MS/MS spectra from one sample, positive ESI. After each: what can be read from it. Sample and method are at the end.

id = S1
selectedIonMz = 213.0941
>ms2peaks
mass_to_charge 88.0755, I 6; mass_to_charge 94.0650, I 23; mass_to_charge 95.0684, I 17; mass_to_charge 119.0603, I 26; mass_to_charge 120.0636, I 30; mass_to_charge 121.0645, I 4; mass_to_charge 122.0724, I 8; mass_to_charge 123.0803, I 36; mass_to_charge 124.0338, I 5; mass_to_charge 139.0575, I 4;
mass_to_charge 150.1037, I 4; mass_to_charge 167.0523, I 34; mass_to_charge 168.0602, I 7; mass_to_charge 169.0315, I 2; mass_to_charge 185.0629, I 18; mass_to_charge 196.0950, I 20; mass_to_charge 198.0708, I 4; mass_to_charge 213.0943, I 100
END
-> Tentative composition C11H17O2S+. This spectrum alone may not be enough to confirm it. Elutes at 10.1 min.

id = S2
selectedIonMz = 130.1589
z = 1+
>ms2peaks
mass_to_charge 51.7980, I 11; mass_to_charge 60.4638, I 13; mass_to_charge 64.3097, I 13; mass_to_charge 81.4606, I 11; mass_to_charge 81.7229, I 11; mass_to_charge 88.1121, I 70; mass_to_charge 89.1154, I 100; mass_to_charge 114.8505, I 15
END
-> Ion formula C8H20N+; adduct and structure open. Much of the strong signal is not assigned to this ion. Elutes at 10.1 min.

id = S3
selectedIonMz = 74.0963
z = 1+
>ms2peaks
mass_to_charge 58.0653, I 100, label C3H8N+ (loss of CH4); mass_to_charge 59.0731, I 69
END
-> Ion formula C4H12N+; adduct and structure open. Class: Organonitrogen compounds. Estimated probability 1.00. Elutes at 10.2 min.
Ranked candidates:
Tetramethylammonium, C[N+](C)(C)C as [M]+, p=30%
N,N-Dimethylethylamine, CCN(C)C as [M+H]+, p=9%
none of these, p=61%

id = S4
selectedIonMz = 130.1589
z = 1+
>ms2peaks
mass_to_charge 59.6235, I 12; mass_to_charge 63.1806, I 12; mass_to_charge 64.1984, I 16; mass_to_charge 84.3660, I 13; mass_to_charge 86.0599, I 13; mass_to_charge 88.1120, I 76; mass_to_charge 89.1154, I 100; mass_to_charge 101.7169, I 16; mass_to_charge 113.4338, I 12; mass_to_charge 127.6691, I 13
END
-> Ion formula C8H20N+; adduct and structure open. Much of the strong signal is not assigned to this ion. Elutes at 10.3 min.

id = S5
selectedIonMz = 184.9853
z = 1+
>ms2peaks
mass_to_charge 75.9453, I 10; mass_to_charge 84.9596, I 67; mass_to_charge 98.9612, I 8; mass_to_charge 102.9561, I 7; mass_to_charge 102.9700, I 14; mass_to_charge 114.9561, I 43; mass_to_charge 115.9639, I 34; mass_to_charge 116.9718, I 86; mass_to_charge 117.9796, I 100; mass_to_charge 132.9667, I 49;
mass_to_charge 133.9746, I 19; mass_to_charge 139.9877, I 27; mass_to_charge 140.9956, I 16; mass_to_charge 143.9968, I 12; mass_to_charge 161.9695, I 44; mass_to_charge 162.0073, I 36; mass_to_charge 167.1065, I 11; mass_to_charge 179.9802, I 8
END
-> Likely inorganic or metal-containing ion. Estimated probability 0.80. Elutes at 10.3 min.

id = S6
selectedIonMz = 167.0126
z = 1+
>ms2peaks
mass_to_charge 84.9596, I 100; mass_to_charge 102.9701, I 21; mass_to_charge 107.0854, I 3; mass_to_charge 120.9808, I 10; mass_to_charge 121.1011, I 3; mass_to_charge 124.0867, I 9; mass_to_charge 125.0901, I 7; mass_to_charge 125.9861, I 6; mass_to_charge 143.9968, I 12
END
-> Likely inorganic or metal-containing ion. Estimated probability 0.80. Elutes at 10.4 min.

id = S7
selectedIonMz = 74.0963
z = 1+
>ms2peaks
mass_to_charge 58.0653, I 100, label C3H8N+ (loss of CH4); mass_to_charge 59.0731, I 75
END
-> C4H12N+; most likely C4H11N as [M+H]+. No structure assigned. Class: Organonitrogen compounds. Estimated probability 0.98. Elutes at 10.4 min.
Ranked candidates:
N,N-Dimethylethylamine, CCN(C)C as [M+H]+, p=30%
Tetramethylammonium, C[N+](C)(C)C as [M]+, p=13%
Sec-Butylamine, CCC(C)N as [M+H]+, p=12%
Diethylamine, CCNCC as [M+H]+, p=11%
none of these, p=34%

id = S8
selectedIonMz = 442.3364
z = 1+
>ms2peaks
mass_to_charge 57.0336, I 5, label C3H5O+; mass_to_charge 59.0493, I 100, label C3H7O+; mass_to_charge 115.0752, I 3; mass_to_charge 117.0908, I 48, label C6H13O2+; mass_to_charge 175.1327, I 16, label C9H19O3+; mass_to_charge 233.1743, I 5, label C12H25O4+; mass_to_charge 425.3099, I 7, label C21H45O8+ (loss of NH3)
END
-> Likely PPG (7), CC(O)COC(C)COC(C)COC(C)COC(C)COC(C)COC(C)CO (C21H44O8, [M+NH4]+). Class: Organooxygen compounds. Estimated probability 0.86. Elutes at 10.4 min.
Ranked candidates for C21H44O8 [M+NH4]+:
PPG (7), CC(O)COC(C)COC(C)COC(C)COC(C)COC(C)COC(C)CO, p=86%
CC(O)COCC(C)OCC(C)OCC(C)OCC(C)OCC(C)OCC(C)O, p=3%
none of these, p=11%

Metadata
Organism or sample type: Komagataella phaffii
Mass spectrometer: Q Exactive HF
Method: reverse phase, positive mode, DDA, Q Exactive HF
Dataset: Komagataella phaffii metabolites RP ACN
Repository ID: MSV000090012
